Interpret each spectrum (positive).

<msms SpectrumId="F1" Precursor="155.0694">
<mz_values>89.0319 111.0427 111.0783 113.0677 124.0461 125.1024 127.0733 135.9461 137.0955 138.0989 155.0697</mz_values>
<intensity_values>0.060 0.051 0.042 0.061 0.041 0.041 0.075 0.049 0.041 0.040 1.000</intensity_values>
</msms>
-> Best ion formula, uncertain: C8H11O3+. May be an in-source fragment. Observed at 2.8 min.

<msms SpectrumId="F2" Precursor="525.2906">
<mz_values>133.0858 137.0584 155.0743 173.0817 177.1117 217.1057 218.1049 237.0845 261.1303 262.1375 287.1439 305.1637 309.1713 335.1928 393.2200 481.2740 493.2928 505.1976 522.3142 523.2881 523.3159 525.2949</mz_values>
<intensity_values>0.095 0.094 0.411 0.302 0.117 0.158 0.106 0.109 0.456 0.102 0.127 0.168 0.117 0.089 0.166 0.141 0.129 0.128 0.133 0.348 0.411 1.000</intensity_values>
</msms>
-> No confident formula. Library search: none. Observed at 3.8 min.

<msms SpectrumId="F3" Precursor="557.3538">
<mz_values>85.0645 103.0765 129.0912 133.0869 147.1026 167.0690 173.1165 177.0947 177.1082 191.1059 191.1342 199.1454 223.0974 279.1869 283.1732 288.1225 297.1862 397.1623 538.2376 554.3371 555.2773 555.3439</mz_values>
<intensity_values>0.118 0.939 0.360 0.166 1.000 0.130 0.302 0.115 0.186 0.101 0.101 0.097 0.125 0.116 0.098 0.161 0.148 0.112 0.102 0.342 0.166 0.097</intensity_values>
<annotation>"C5H9O+" "C5H11O2+" "C7H13O2+" "C6H13O3+" "C7H15O3+" "C9H11O3+" "C9H17O3+" "" "" "C12H15O2+" "" "" "C12H15O4+" "" "C12H27O7+" "" "C20H25O2+" "" "" "" "" ""</annotation>
</msms>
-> Best ion formula, uncertain: C26H53O12+. Observed at 3.9 min.
Ranked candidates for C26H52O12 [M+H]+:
- C=CCOCCOCCOCCOCCOCCOCCOCCOCCOCCOCCOCCOC (0.10)
- COCCOCCOCCOCCOCCOCCOCCOCCOCCOCCC(=O)OC(C)(C)C (0.07)
- CCC(C)C(=O)OCCOCCOCCOCCOCCOCCOCCOCCOCCOCCOC (0.05)
- something else (0.78)

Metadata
Species named by the depositors: Homo sapiens
Acquired on: maXis
Preparation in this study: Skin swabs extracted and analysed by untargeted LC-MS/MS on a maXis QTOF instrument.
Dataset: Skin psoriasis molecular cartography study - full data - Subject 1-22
Tags: Skin, Psoriasis
